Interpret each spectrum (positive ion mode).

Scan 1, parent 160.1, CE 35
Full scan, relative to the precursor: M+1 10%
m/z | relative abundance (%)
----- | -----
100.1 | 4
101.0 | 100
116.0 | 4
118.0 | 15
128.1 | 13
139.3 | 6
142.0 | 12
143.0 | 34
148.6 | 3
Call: Ion formula probably C6H14N3O2+. This spectrum alone may not be enough to confirm it. tR 819 s.

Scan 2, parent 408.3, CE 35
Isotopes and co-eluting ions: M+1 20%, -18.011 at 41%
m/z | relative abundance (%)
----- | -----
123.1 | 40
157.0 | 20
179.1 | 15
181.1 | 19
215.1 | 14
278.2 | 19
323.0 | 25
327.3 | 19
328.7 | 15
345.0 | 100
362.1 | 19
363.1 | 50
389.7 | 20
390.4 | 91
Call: Ion formula probably C19H38NO8+. This spectrum alone may not be enough to confirm it. tR 2042 s.

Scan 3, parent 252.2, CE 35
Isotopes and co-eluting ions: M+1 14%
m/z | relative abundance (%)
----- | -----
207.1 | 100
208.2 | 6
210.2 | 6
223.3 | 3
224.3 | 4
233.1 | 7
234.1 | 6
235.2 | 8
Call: Ion formula probably C12H30NO4+. This spectrum alone may not be enough to confirm it. tR 1640 s.

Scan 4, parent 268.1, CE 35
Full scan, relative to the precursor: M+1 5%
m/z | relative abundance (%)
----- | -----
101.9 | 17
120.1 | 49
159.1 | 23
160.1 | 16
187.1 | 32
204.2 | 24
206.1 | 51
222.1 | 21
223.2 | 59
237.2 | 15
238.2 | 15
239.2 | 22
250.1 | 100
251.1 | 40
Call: Ion formula probably C10H14N5O4+. This spectrum alone may not be enough to confirm it. tR 712 s.

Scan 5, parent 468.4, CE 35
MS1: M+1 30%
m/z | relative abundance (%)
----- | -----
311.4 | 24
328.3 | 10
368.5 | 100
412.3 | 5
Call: Ion formula probably C29H58NO3+. This spectrum alone may not be enough to confirm it. tR 2661 s.

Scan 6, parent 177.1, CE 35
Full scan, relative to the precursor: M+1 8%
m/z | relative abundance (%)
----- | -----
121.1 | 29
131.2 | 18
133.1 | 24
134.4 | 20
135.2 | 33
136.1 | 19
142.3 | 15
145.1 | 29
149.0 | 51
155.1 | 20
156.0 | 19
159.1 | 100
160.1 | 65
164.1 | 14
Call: Ion formula probably C9H21O3+. This spectrum alone may not be enough to confirm it. tR 1774 s.

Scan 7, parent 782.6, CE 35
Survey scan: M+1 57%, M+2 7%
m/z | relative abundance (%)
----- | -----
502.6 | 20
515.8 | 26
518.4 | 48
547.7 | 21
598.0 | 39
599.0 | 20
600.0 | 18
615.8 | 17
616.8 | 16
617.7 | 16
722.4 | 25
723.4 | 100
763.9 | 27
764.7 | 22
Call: Ion formula probably C44H81NO8P+. This spectrum alone may not be enough to confirm it. tR 3177 s.

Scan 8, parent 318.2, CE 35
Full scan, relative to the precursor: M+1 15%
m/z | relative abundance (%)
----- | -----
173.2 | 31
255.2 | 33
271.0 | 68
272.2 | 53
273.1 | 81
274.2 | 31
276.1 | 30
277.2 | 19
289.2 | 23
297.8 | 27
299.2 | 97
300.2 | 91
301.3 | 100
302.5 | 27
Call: Ion formula probably C15H28NO6+. This spectrum alone may not be enough to confirm it. tR 1345 s.

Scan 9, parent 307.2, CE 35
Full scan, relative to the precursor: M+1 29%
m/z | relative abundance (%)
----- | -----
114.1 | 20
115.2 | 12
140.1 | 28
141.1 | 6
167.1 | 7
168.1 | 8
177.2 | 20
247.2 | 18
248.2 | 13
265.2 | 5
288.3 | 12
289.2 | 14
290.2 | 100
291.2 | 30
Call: Ion formula probably C15H23N4O3+. This spectrum alone may not be enough to confirm it. tR 1191 s.

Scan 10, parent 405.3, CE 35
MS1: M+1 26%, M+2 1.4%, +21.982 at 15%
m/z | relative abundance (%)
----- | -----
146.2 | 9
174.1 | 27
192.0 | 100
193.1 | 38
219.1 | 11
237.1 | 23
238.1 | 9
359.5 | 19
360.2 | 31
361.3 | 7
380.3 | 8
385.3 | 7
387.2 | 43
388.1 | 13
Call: Ion formula probably C22H38NaO5+. This spectrum alone may not be enough to confirm it. tR 1219 s.

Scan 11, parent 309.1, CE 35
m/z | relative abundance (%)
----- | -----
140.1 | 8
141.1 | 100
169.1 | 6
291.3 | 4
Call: Ion formula probably C16H21O6+. This spectrum alone may not be enough to confirm it. tR 1033 s.

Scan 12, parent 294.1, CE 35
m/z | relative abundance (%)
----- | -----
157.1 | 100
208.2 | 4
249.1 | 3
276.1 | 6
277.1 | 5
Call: Ion formula probably C15H20NO5+. This spectrum alone may not be enough to confirm it. tR 806 s.

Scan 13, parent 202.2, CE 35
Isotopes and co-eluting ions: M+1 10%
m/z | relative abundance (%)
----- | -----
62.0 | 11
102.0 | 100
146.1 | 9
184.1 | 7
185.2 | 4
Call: Ion formula probably C11H24NO2+. This spectrum alone may not be enough to confirm it. tR 540 s.

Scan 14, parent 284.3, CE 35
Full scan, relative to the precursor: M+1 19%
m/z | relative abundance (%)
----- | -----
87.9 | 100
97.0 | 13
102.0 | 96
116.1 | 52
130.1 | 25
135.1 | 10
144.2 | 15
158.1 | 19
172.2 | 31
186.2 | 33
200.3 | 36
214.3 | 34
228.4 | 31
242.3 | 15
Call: Ion formula probably C18H38NO+. This spectrum alone may not be enough to confirm it. tR 2930 s.

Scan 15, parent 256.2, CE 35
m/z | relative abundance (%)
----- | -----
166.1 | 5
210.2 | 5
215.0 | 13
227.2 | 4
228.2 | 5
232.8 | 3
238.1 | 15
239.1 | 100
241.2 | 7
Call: Ion formula probably C10H26NO6+. This spectrum alone may not be enough to confirm it. The spectrum may be mixed. tR 1017 s.

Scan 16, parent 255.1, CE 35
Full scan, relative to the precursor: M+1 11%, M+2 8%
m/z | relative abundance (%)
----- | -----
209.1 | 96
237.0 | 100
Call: Ion formula probably C11H15N2O5+. This spectrum alone may not be enough to confirm it. tR 1394 s.

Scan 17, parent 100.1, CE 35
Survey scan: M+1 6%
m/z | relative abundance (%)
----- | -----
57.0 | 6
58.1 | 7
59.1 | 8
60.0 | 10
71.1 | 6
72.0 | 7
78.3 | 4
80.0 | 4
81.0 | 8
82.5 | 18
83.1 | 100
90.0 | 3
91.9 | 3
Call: Ion formula probably C6H14N+. This spectrum alone may not be enough to confirm it. tR 858 s.

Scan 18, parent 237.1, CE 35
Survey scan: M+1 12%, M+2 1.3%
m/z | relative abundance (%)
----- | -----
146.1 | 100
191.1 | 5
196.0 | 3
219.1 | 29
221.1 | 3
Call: Ion formula probably C11H13N2O4+. This spectrum alone may not be enough to confirm it. tR 789 s.
Structure candidates for C11H12N2O4 [M+H]+, most likely first: 3-(3-hydroxy-2-oxo-2,3-dihydro-1H-indol-3-yl)-alanine, NC(CC1(O)C(=O)Nc2ccccc21)C(=O)O (0.25); O=C(O)C(Cc1c[nH]c2ccc(O)cc12)NO (0.04); Formylkynurenine, NC(CC(=O)c1ccccc1NC=O)C(=O)O (0.03); other (0.68)

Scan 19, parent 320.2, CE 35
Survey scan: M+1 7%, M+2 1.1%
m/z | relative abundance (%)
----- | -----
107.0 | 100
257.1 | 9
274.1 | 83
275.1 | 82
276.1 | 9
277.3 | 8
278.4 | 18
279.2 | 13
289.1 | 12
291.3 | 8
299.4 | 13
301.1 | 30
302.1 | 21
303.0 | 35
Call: Ion formula probably C22H26NO+. This spectrum alone may not be enough to confirm it. tR 633 s.

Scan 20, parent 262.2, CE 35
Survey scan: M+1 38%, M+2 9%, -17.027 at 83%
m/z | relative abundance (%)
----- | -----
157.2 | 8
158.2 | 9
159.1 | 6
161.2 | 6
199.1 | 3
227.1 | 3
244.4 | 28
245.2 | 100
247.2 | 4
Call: Ion formula probably C19H20N+. This spectrum alone may not be enough to confirm it. tR 559 s.

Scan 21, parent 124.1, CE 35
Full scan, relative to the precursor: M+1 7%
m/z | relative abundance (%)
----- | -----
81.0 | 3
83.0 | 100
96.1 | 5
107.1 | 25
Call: Ion formula probably C6H10N3+. This spectrum alone may not be enough to confirm it. tR 3378 s.

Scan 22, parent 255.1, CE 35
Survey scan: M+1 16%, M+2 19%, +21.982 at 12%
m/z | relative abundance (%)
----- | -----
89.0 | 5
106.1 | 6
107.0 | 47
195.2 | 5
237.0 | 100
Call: Ion formula probably C11H15N2O5+. This spectrum alone may not be enough to confirm it. tR 1321 s.

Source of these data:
Listed for the study as a whole: Medicago truncatula, blank sample
Instrument: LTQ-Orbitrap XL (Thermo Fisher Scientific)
This injection: cultivar: Jemalong A17; tissue: shoot; organism: Medicago truncatula; treatment: 13C-labeled
Data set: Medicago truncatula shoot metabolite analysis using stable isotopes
